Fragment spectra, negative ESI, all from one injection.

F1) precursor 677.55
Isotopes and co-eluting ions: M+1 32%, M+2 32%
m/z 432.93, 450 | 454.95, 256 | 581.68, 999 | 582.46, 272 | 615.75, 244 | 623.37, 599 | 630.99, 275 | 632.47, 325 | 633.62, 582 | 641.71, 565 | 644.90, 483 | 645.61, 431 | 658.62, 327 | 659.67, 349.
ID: Likely inorganic or metal-containing ion. Confidence 0.65. Elutes at 3069 s. CE 35.

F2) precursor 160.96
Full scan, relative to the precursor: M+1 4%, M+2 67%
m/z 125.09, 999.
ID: Ion formula probably C6H3Cl2O-. May be an in-source fragment. Elutes at 3072 s. CE 35.

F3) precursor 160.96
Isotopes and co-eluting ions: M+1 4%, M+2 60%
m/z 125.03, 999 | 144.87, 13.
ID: The ion is C6H3Cl2O-. May be an in-source fragment. Elutes at 3074 s. CE 35.

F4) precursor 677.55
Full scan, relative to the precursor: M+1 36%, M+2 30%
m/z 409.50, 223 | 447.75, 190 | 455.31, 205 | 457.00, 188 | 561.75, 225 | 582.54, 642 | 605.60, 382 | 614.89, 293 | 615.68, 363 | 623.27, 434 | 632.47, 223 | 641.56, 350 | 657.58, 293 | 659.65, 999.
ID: Likely inorganic or metal-containing ion. Confidence 0.65. Elutes at 3074 s. CE 35.

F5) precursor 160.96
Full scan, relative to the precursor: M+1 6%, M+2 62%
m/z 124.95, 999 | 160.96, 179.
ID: The ion is C6H3Cl2O-. May be an in-source fragment. Elutes at 3075 s. CE 35.

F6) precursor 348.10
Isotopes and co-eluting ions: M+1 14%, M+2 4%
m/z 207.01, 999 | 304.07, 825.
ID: Likely Ampicillin, CC1(C)SC2C(NC(=O)C(N)c3ccccc3)C(=O)N2C1C(=O)O or a close isomer (C16H19N3O4S, [M-H]-). This scan alone may not settle the call. Confidence 0.75. Elutes at 3076 s. CE 35.
Ranked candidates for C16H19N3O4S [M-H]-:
Ampicillin, CC1(C)SC2C(NC(=O)C(N)c3ccccc3)C(=O)N2C1C(=O)O (16%)
other (84%)

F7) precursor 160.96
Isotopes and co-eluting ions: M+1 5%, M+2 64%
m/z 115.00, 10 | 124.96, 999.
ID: Ion formula probably C6H3Cl2O-. This scan alone may not settle the call. Elutes at 3084 s. CE 35.

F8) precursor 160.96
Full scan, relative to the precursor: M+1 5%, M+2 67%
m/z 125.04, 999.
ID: Ion formula probably C6H3Cl2O-. This scan alone may not settle the call. Elutes at 3099 s. CE 35.

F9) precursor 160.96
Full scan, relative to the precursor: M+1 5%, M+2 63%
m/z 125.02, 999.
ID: Ion formula probably C6H3Cl2O-. This scan alone may not settle the call. Elutes at 3101 s. CE 35.

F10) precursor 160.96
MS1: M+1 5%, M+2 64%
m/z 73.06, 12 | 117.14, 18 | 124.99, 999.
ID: The ion is C6H3Cl2O-. May be an in-source fragment. Elutes at 3107 s. CE 35.

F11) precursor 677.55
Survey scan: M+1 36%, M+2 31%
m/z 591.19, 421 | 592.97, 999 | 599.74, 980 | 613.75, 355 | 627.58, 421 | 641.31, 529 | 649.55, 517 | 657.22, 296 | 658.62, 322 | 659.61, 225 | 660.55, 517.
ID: Likely inorganic or metal-containing ion. Confidence 0.65. Elutes at 3109 s. CE 35.

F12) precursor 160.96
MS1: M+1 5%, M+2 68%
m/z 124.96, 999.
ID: The ion is C6H3Cl2O-. May be an in-source fragment. Elutes at 3118 s. CE 35.

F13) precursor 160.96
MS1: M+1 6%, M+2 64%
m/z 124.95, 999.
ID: The ion is C6H3Cl2O-. May be an in-source fragment. Elutes at 3121 s. CE 35.

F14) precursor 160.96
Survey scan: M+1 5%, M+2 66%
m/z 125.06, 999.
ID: The ion is C6H3Cl2O-. May be an in-source fragment. Elutes at 3124 s. CE 35.

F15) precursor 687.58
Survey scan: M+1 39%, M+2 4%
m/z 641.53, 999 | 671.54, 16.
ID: Likely inorganic or metal-containing ion. This scan alone may not settle the call. Confidence 0.78. Elutes at 3126 s. CE 35.

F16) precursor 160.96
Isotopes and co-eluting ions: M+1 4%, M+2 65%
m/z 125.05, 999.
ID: The ion is C6H3Cl2O-. May be an in-source fragment. Elutes at 3127 s. CE 35.

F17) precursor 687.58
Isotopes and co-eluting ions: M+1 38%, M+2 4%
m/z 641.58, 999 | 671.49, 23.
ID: Likely inorganic or metal-containing ion. This scan alone may not settle the call. Confidence 0.78. Elutes at 3130 s. CE 35.

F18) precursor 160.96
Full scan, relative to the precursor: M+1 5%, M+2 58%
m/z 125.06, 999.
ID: Ion formula probably C6H3Cl2O-. May be an in-source fragment. Elutes at 3134 s. CE 35.

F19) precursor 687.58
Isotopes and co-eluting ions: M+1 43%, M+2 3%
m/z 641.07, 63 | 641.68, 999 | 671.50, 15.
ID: Likely inorganic or metal-containing ion. Confidence 0.80. Elutes at 3134 s. CE 35.

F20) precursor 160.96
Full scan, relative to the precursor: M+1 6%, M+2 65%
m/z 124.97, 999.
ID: The ion is C6H3Cl2O-. May be an in-source fragment. Elutes at 3135 s. CE 35.

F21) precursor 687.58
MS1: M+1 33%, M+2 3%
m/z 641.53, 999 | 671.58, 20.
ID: Likely inorganic or metal-containing ion. This scan alone may not settle the call. Confidence 0.78. Elutes at 3139 s. CE 35.

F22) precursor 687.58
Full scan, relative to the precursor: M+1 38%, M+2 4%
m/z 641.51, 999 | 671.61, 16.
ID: Likely inorganic or metal-containing ion. This scan alone may not settle the call. Confidence 0.78. Elutes at 3150 s. CE 35.

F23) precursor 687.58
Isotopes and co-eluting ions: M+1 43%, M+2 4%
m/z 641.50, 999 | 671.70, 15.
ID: Likely inorganic or metal-containing ion. This scan alone may not settle the call. Confidence 0.78. Elutes at 3152 s. CE 35.

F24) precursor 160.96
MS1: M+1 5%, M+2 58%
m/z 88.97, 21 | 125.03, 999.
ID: The ion is C6H3Cl2O-. May be an in-source fragment. Elutes at 3157 s. CE 35.

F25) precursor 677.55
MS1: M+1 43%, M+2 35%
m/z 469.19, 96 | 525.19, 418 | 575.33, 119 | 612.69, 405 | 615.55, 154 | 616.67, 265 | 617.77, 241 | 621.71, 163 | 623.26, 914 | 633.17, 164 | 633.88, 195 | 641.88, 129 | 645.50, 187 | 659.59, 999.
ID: Likely inorganic or metal-containing ion. Confidence 0.65. Elutes at 3158 s. CE 35.

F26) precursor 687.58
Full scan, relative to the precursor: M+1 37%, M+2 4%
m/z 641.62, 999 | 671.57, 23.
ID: Likely inorganic or metal-containing ion. This scan alone may not settle the call. Confidence 0.78. Elutes at 3160 s. CE 35.

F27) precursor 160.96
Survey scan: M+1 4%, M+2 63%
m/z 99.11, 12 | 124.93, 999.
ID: Ion formula probably C6H3Cl2O-. May be an in-source fragment. Elutes at 3165 s. CE 35.

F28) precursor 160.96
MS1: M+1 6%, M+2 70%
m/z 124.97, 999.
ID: The ion is C6H3Cl2O-. May be an in-source fragment. Elutes at 3167 s. CE 35.

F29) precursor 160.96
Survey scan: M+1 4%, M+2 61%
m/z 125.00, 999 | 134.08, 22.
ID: The ion is C6H3Cl2O-. May be an in-source fragment. Elutes at 3168 s. CE 35.

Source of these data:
Listed for the study as a whole: Jatropha curcas, blank sample
Instrument: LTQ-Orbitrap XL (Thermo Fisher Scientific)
This injection: isolate: KDRI2022_SE15_JC0001; organism: Jatropha curcas; tissue: fruit
Study: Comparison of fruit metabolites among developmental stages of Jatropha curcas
